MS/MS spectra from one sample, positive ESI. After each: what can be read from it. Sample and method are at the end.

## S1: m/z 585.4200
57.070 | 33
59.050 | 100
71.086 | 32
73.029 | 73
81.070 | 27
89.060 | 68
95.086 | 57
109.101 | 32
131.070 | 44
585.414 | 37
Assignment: Fragments with one fitting formula: 109.101 C8H13+, 95.086 C7H11+, 89.060 C4H9O2+, 81.070 C6H9+, 73.029 C3H5O2+, 71.086 C5H11+, 59.050 C3H7O+, 57.070 C4H9+. Tentative formulas, best first: C29H61O11+ (100% of fragment height). Eluted at 337 s.

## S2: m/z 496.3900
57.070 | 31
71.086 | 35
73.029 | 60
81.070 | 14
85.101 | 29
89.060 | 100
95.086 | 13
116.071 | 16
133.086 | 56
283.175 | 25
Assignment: Fragments with one fitting formula: 116.071 C5H10NO2+, 95.086 C7H11+, 89.060 C4H9O2+, 85.101 C6H13+, 81.070 C6H9+, 73.029 C3H5O2+, 71.086 C5H11+, 57.070 C4H9+. Eluted at 338 s.

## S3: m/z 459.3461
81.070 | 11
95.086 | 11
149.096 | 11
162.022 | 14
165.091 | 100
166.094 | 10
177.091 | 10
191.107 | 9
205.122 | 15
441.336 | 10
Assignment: Ion C29H47O4+, likely [M+H]+ of C29H46O4; structure open. Class: Prenol lipids. Confidence 0.73. Eluted at 338 s.
Peaks:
- m/z 441.336 C29H45O3+ (H2O lost)
- m/z 205.122 C13H17O2+
- m/z 191.107 C12H15O2+
- m/z 177.091 C11H13O2+
- m/z 165.091 C10H13O2+
- m/z 149.096 C10H13O+
- m/z 95.086 C7H11+
- m/z 81.070 C6H9+
Ranked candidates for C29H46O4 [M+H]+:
- CC(=CCCC(C)CCCC(C)CCCC1(C)CCc2c(C)c(O)c(C)c(C)c2O1)C(=O)O (in silico) 14%
- Cc1c(C)c2c(c(C=O)c1O)CCC(C)(C(=O)CCC(C)CCCC(C)CCCC(C)C)O2 10%
- not listed 76%

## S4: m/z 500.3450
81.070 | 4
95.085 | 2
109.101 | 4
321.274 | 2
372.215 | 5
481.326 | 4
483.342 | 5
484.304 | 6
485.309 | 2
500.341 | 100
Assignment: Fragments with one fitting formula: 109.101 C8H13+, 81.070 C6H9+. Eluted at 339 s.

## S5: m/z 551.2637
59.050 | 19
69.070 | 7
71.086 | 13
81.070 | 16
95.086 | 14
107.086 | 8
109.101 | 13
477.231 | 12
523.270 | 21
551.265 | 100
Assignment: Ion formula probably C30H40NaO8+. This scan alone may not settle the call. Confidence 0.57. Eluted at 339 s.
Peaks:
- m/z 551.265 C30H40NaO8+ (precursor)
- m/z 523.270 C29H40NaO7+ (CO lost)
- m/z 477.231 C29H33O6+ (CH7NaO2 lost)
- m/z 109.101 C8H13+
- m/z 107.086 C8H11+
- m/z 95.086 C7H11+
- m/z 81.070 C6H9+
- m/z 71.086 C5H11+
- m/z 69.070 C5H9+
- m/z 59.050 C3H7O+
Ranked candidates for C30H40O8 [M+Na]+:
- 3Beta-Acetoxydeoxodihydrogedunin, CC(=O)OC1CCC2(C)C(CC(OC(C)=O)C3(C)C2CCC2(C)C(c4ccoc4)OC(=O)C4OC423)C1(C)C 11%
- not listed 89%

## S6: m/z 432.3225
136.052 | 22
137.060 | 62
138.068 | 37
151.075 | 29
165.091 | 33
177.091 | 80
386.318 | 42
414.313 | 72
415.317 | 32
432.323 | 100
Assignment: Neutral losses: H2O to 414.313, CH2O2 to 386.318. Tentative formulas, best first: C25H42N3O3+ (97% of fragment height). The first would be C25H41N3O3 as [M+H]+. Assuming C25H42N3O3+: fragments: 414.313 C25H40N3O2+, 386.318 C24H40N3O+, 177.091 C11H13O2+, 165.091 C10H13O2+, 151.075 C9H11O2+, 137.060 C8H9O2+. Eluted at 339 s.

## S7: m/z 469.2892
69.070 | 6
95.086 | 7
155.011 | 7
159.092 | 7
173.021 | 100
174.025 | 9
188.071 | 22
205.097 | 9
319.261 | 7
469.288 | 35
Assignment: Likely the lipid LPG O-16:1 (C22H45O8P, [M+H]+). This scan alone may not settle the call. Confidence 0.76. Eluted at 340 s.
Peaks:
- m/z 469.288 C22H46O8P+ (precursor)
- m/z 319.261 C21H35O2+
- m/z 205.097 C9H18O3P+
- m/z 173.021 C3H10O6P+
- m/z 155.011 C3H8O5P+
- m/z 95.086 C7H11+
- m/z 69.070 C5H9+

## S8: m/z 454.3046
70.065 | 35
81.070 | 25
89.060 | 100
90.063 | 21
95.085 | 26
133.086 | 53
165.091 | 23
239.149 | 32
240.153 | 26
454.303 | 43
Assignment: Fragments with one fitting formula: 95.085 C7H11+, 89.060 C4H9O2+, 81.070 C6H9+, 70.065 C4H8N+. Eluted at 340 s.

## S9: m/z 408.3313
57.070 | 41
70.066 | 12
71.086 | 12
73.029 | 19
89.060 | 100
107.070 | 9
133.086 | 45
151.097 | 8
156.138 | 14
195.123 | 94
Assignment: Tentatively 2-[2-[2-(2-dodecoxyethoxy)ethoxy]ethoxy]ethyl formate, CCCCCCCCCCCCOCCOCCOCCOCCOC=O or a related isomer (C21H42O6, [M+NH4]+). Class: Carboxylic acids and derivatives. Confidence 0.69. Eluted at 340 s.
Peaks:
- m/z 195.123 C8H19O5+
- m/z 156.138 C9H18NO+
- m/z 151.097 C6H15O4+
- m/z 107.070 C4H11O3+
- m/z 73.029 C3H5O2+
- m/z 71.086 C5H11+
- m/z 57.070 C4H9+
Ranked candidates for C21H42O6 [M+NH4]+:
- 2-[2-[2-(2-dodecoxyethoxy)ethoxy]ethoxy]ethyl formate, CCCCCCCCCCCCOCCOCCOCCOCCOC=O 69%
- not listed 31%

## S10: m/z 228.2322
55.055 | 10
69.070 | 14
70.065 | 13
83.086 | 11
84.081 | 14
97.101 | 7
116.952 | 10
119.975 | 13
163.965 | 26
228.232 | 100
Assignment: Ion C14H30NO+, likely [M+H]+ of C14H29NO; structure open. Confidence 0.89. Eluted at 340 s.
Peaks:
- m/z 228.232 C14H30NO+ (precursor)
- m/z 97.101 C7H13+
- m/z 84.081 C5H10N+
- m/z 83.086 C6H11+
- m/z 70.065 C4H8N+
- m/z 69.070 C5H9+
- m/z 55.055 C4H7+

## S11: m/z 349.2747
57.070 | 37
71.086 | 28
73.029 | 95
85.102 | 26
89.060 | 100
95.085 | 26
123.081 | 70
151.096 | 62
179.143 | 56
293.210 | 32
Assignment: Ion C22H37O3+, likely [M+H]+ of C22H36O3; structure open. This scan alone may not settle the call. Confidence 0.78. Eluted at 341 s.
Peaks:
- m/z 293.210 C18H29O3+ (C4H8 lost)
- m/z 179.143 C12H19O+
- m/z 123.081 C8H11O+
- m/z 95.085 C7H11+
- m/z 85.102 C6H13+
- m/z 73.029 C3H5O2+
- m/z 71.086 C5H11+
- m/z 57.070 C4H9+
Ranked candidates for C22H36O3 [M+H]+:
- 12,15-Epoxy-13,14-dimethyleicosa-10,12,14-trienoic acid, CCCCCc1oc(C=CCCCCCCCCC(=O)O)c(C)c1C 26%
- not listed 74%

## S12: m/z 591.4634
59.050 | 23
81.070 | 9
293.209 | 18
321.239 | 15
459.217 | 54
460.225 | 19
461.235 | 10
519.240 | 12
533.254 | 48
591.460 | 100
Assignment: Ion formula probably C36H63O6+. This scan alone may not settle the call. Eluted at 341 s.

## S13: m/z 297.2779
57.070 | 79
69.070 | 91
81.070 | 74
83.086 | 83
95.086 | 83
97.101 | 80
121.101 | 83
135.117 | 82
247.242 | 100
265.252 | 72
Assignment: Tentatively the lipid FA 18:1 methyl ester (C19H36O2, [M+H]+). Confidence 0.65. Eluted at 341 s.
Peaks:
- m/z 265.252 C18H33O+ (CH4O lost)
- m/z 247.242 C18H31+ (CH6O2 lost)
- m/z 135.117 C10H15+
- m/z 97.101 C7H13+
- m/z 95.086 C7H11+
- m/z 83.086 C6H11+
- m/z 81.070 C6H9+
- m/z 69.070 C5H9+
- m/z 57.070 C4H9+

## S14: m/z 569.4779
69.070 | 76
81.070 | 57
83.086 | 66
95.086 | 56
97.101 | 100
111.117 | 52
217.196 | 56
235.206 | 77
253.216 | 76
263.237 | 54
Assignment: Ion formula probably C34H65O6+. Confidence 0.85. Eluted at 342 s.
Peaks:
- m/z 263.237 C18H31O+
- m/z 253.216 C16H29O2+
- m/z 235.206 C16H27O+
- m/z 217.196 C16H25+
- m/z 111.117 C8H15+
- m/z 97.101 C7H13+
- m/z 95.086 C7H11+
- m/z 83.086 C6H11+
- m/z 81.070 C6H9+
- m/z 69.070 C5H9+

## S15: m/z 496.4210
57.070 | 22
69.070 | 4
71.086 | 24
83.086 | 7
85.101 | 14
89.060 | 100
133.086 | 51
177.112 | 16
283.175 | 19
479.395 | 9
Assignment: Tentatively 3,6,9,12,15,18-Hexaoxadotriacontan-1-ol, CCCCCCCCCCCCCCOCCOCCOCCOCCOCCOCCO or a related isomer (C26H54O7, [M+NH4]+). Class: Organooxygen compounds. Confidence 0.58. Eluted at 342 s.
Peaks:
- m/z 479.395 C26H55O7+ (NH3 lost)
- m/z 283.175 C12H27O7+
- m/z 85.101 C6H13+
- m/z 83.086 C6H11+
- m/z 71.086 C5H11+
- m/z 69.070 C5H9+
- m/z 57.070 C4H9+
Ranked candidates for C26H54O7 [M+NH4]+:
- 3,6,9,12,15,18-Hexaoxadotriacontan-1-ol, CCCCCCCCCCCCCCOCCOCCOCCOCCOCCOCCO 58%
- not listed 42%

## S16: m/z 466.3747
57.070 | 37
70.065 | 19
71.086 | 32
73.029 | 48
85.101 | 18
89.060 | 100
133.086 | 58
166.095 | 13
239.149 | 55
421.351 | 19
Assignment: Ion C24H52NO7+, likely [M+NH4]+ of C24H48O7; structure open. Class: Carboxylic acids and derivatives. This scan alone may not settle the call. Confidence 0.81. Eluted at 343 s.
Peaks:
- m/z 421.351 C23H49O6+ (CH3NO lost)
- m/z 239.149 C10H23O6+
- m/z 85.101 C6H13+
- m/z 73.029 C3H5O2+
- m/z 71.086 C5H11+
- m/z 57.070 C4H9+
Ranked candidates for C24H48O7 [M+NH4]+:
- CCCCCCCCCCCCCC(=O)OCCOCCOCCOCCOCCO 5%
- CCCCCCCCCCCCCOCCOCCOCCOCCOCCOC=O (in silico) 5%
- CCCCCCCCCCCCOCCOCCOCCOCCOCCOC(C)=O 3%
- not listed 87%

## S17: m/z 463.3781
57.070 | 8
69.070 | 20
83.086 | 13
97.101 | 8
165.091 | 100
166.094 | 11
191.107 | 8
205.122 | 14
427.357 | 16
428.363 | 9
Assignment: Tentatively Cc1c(C)c2c(c(C)c1O)CCC(C)(CCCC(C)CCCC(C)(O)CCCC(C)(C)O)O2 or a related isomer (C29H50O4, [M+H]+). Class: Prenol lipids. Confidence 0.51. Eluted at 344 s.
Peaks:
- m/z 427.357 C29H47O2+ (2 H2O lost)
- m/z 205.122 C13H17O2+
- m/z 191.107 C12H15O2+
- m/z 165.091 C10H13O2+
- m/z 97.101 C7H13+
- m/z 83.086 C6H11+
- m/z 69.070 C5H9+
- m/z 57.070 C4H9+
Ranked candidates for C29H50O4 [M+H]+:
- Cc1c(C)c2c(c(C)c1O)CCC(C)(CCCC(C)CCCC(C)(O)CCCC(C)(C)O)O2 15%
- Cc1c(C)c2c(c(C)c1O)CCC(C)(CCCC(C)CC(O)CC(C)CCCC(C)(C)O)O2 5%
- not listed 80%

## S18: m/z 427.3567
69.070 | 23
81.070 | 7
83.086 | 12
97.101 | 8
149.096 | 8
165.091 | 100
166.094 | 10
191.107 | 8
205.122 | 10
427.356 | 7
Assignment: Ion C29H47O2+, likely [M+H]+ of C29H46O2; structure open. Class: Prenol lipids. Confidence 0.84. Eluted at 344 s.
Peaks:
- m/z 427.356 C29H47O2+ (precursor)
- m/z 205.122 C13H17O2+
- m/z 191.107 C12H15O2+
- m/z 165.091 C10H13O2+
- m/z 149.096 C10H13O+
- m/z 97.101 C7H13+
- m/z 83.086 C6H11+
- m/z 81.070 C6H9+
- m/z 69.070 C5H9+
Ranked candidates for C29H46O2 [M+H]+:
- CC(C)=CCCC(C)=CCCC(C)CCCC1(C)CCc2c(C)c(O)c(C)c(C)c2O1 49%
- not listed 51%

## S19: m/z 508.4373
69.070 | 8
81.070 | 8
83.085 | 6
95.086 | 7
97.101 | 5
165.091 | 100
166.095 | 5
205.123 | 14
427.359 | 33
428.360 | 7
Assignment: Ion C31H58NO4+, likely [M+NH4]+ of C31H54O4; structure open. Class: Prenol lipids. Confidence 0.84. Eluted at 344 s.
Peaks:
- m/z 427.359 C29H47O2+ (C2H11NO2 lost)
- m/z 205.123 C13H17O2+
- m/z 165.091 C10H13O2+
- m/z 97.101 C7H13+
- m/z 95.086 C7H11+
- m/z 83.085 C6H11+
- m/z 81.070 C6H9+
- m/z 69.070 C5H9+

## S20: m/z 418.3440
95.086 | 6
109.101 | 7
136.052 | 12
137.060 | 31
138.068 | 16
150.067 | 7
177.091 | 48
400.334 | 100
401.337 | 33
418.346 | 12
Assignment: Neutral losses: H2O to 400.334. Tentative formulas, best first: C25H44N3O2+ (94% of fragment height). The first would be C25H43N3O2 as [M+H]+. Assuming C25H44N3O2+: peaks explained: 400.334 C25H42N3O+, 177.091 C11H13O2+, 137.060 C8H9O2+, 109.101 C8H13+, 95.086 C7H11+. Eluted at 345 s.

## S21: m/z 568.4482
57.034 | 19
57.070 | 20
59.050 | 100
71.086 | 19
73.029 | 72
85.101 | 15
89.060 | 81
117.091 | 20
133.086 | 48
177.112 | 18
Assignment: Fragments with one fitting formula: 89.060 C4H9O2+, 85.101 C6H13+, 73.029 C3H5O2+, 71.086 C5H11+, 59.050 C3H7O+, 57.070 C4H9+, 57.034 C3H5O+. Eluted at 346 s.

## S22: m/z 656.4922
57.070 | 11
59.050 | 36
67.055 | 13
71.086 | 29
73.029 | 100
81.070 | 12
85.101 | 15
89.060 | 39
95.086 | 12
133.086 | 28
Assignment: Ion C33H70NO11+, likely [M+NH4]+ of C33H66O11; structure open. Confidence 0.89. Eluted at 346 s.
Peaks:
- m/z 133.086 C6H13O3+
- m/z 95.086 C7H11+
- m/z 89.060 C4H9O2+
- m/z 85.101 C6H13+
- m/z 81.070 C6H9+
- m/z 73.029 C3H5O2+
- m/z 71.086 C5H11+
- m/z 67.055 C5H7+
- m/z 59.050 C3H7O+
- m/z 57.070 C4H9+
Ranked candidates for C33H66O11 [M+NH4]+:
- CCCCCCCCCCCCCOCCOCCOCCOCCOCCOCCOCCOCCOCCC(=O)OC 5%
- CCCCCCCCCCCCCOCCOCCOCCOCCOCCOCCOCCOCCOCCOC(C)=O 5%
- CCCCCCCCCCOCCOCCOCCOCCOCCOCCOCCOCCOCCC(=O)OC(C)(C)C 3%
- not listed 87%

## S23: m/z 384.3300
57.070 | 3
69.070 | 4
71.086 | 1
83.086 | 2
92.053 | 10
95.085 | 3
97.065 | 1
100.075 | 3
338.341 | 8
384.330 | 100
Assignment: Tentative formulas, best first: C23H46NOS+ (96% of fragment height). The first would be C23H45NOS as [M+H]+. Assuming C23H46NOS+: peaks explained: 338.341 C22H44NO+, 100.075 C5H10NO+, 97.065 C6H9O+, 95.085 C7H11+, 92.053 C3H10NS+, 83.086 C6H11+, 71.086 C5H11+, 69.070 C5H9+, 57.070 C4H9+. Eluted at 346 s.

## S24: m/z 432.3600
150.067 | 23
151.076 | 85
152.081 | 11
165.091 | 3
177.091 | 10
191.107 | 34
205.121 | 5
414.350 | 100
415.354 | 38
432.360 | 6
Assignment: Neutral losses: H2O to 414.350. Tentative formulas, best first: C26H46N3O2+ (95% of fragment height). The first would be C26H45N3O2 as [M+H]+. Assuming C26H46N3O2+: fragments: 414.350 C26H44N3O+, 191.107 C12H15O2+, 177.091 C11H13O2+, 151.076 C9H11O2+. Eluted at 349 s.

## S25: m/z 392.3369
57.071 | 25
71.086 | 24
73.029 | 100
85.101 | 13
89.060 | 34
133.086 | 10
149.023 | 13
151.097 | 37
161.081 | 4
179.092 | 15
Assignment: Ion C21H46NO5+, likely [M+NH4]+ of C21H42O5; structure open. Confidence 0.78. Eluted at 349 s.
Peaks:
- m/z 179.092 C7H15O5+
- m/z 161.081 C7H13O4+
- m/z 151.097 C6H15O4+
- m/z 85.101 C6H13+
- m/z 73.029 C3H5O2+
- m/z 71.086 C5H11+
- m/z 57.071 C4H9+
Ranked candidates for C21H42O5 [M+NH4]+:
- CCCCCCCCCCCCCCOCCOCCOCCOC=O (in silico) 19%
- not listed 81%

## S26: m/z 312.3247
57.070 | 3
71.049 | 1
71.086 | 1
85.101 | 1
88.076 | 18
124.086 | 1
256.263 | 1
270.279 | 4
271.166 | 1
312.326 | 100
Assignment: Tentatively N-hexadecylbutanamide, CCCCCCCCCCCCCCCCNC(=O)CCC or a related isomer (C20H41NO, [M+H]+). Confidence 0.50. Eluted at 355 s.
Peaks:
- m/z 312.326 C20H42NO+ (precursor)
- m/z 270.279 C17H36NO+ (C3H6 lost)
- m/z 256.263 C16H34NO+ (C4H8 lost)
- m/z 88.076 C4H10NO+
- m/z 85.101 C6H13+
- m/z 71.086 C5H11+
- m/z 71.049 C4H7O+
- m/z 57.070 C4H9+
Ranked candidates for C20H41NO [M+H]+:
- N-hexadecylbutanamide, CCCCCCCCCCCCCCCCNC(=O)CCC 35%
- N-hexadecyl-2-methylpropanamide, CCCCCCCCCCCCCCCCNC(=O)C(C)C 4%
- not listed 61%

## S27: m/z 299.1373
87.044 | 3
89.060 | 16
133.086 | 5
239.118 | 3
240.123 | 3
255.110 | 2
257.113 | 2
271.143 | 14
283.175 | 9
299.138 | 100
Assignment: Ion C17H19N2O3+, likely [M+H]+ of C17H18N2O3; structure open. This scan alone may not settle the call. Confidence 0.83. Eluted at 356 s.
Peaks:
- m/z 299.138 C17H19N2O3+ (precursor)
- m/z 271.143 C16H19N2O2+ (CO lost)
- m/z 239.118 C15H15N2O+ (C2H4O2 lost)
- m/z 87.044 C4H7O2+

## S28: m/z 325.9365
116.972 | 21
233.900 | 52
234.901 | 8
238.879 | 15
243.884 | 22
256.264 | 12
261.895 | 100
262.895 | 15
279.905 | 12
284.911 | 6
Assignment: Reads as inorganic or metal-containing ion. Confidence 0.80. Eluted at 358 s.

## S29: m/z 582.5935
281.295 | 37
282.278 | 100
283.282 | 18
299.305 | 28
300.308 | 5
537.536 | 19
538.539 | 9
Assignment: Likely N-[2-(hexadecanoylamino)ethyl]octadecanamide, CCCCCCCCCCCCCCCCCC(=O)NCCNC(=O)CCCCCCCCCCCCCCC or a close isomer (C36H72N2O2, [M+NH4]+). Confidence 0.72. Eluted at 359 s.
Peaks:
- m/z 537.536 C34H69N2O2+ (C2H7N lost)
- m/z 299.305 C18H39N2O+
- m/z 282.278 C18H36NO+
- m/z 281.295 C18H37N2+
Ranked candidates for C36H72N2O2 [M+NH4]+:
- N-[2-(hexadecanoylamino)ethyl]octadecanamide, CCCCCCCCCCCCCCCCCC(=O)NCCNC(=O)CCCCCCCCCCCCCCC 72%
- not listed 28%

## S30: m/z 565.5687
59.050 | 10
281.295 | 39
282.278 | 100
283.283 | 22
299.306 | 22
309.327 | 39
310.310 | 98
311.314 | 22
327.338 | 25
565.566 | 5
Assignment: Likely N-[2-(hexadecanoylamino)ethyl]octadecanamide, CCCCCCCCCCCCCCCCCC(=O)NCCNC(=O)CCCCCCCCCCCCCCC or a close isomer (C36H72N2O2, [M+H]+). Class: Fatty Acyls. Confidence 0.73. Eluted at 361 s.
Peaks:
- m/z 565.566 C36H73N2O2+ (precursor)
- m/z 327.338 C20H43N2O+
- m/z 310.310 C20H40NO+
- m/z 309.327 C20H41N2+
- m/z 299.306 C18H39N2O+
- m/z 282.278 C18H36NO+
- m/z 281.295 C18H37N2+
- m/z 59.050 C3H7O+
Ranked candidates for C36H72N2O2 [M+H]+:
- N-[2-(hexadecanoylamino)ethyl]octadecanamide, CCCCCCCCCCCCCCCCCC(=O)NCCNC(=O)CCCCCCCCCCCCCCC 73%
- not listed 27%

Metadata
Source: Mus musculus
Acquired on: Q Exactive
Preparation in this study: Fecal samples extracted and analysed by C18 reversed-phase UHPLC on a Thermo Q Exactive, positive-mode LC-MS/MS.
Time: day 2 of sleep disruption
Strain: C57BL/6N
Treatment: control (no sleep disruption)
Material: feces
Method: C18 RP UHPLC, Q Exactive, positive mode
Latitude and longitude as deposited: 42.06 N, 87.67 W
Medium: regular chow diet
Data set: ONR MouseStudy
Repository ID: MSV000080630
